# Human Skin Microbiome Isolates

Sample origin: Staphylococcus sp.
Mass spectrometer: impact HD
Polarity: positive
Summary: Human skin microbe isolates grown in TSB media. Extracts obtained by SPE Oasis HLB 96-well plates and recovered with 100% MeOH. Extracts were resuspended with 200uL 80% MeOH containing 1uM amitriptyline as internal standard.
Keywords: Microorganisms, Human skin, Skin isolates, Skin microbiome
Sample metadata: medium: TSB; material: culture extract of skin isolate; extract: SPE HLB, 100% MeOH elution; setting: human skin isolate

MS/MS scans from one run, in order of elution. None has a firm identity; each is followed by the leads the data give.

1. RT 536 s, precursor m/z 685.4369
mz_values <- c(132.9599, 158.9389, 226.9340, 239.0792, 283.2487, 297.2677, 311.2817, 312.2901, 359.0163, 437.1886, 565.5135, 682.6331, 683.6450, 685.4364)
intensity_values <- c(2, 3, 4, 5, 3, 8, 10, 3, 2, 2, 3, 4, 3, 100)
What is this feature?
Tentative composition C42H63NaO4P+. Another ion of the same compound would help confirm this.

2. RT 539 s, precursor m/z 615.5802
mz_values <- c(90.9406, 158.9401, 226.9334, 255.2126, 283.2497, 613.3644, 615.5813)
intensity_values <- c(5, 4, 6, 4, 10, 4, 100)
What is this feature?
Tentative composition C38H76N2NaO2+. This scan alone may not settle the call.

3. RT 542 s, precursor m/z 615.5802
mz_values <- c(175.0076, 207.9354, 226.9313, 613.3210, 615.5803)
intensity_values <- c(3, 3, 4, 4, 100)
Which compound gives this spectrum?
Reads as inorganic or metal-containing ion. This scan alone may not settle the call.

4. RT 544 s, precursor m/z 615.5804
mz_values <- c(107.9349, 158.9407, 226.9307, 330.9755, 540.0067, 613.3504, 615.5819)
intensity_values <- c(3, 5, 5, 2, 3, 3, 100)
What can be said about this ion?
Reads as inorganic or metal-containing ion.

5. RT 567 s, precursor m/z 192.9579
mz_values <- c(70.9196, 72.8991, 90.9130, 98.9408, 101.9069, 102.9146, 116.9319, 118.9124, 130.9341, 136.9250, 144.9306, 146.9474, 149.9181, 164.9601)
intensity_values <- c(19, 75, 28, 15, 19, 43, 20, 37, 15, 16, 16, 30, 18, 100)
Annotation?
Reads as inorganic or metal-containing ion.

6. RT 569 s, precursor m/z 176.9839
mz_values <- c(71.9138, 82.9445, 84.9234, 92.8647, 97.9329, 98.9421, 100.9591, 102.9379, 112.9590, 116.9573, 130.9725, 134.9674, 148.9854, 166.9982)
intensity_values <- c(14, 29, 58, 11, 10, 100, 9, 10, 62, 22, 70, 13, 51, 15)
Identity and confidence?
Reads as inorganic or metal-containing ion.

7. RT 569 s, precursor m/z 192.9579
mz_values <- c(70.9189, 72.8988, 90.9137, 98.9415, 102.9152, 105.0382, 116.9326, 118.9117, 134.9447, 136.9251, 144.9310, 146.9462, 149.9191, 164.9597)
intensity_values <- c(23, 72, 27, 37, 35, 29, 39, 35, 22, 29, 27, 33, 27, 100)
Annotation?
Reads as inorganic or metal-containing ion.

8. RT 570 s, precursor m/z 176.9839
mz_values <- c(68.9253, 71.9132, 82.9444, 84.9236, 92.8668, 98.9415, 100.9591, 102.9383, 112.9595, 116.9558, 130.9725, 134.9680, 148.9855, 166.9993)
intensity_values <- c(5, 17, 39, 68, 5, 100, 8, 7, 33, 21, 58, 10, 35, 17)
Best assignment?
Reads as inorganic or metal-containing ion.
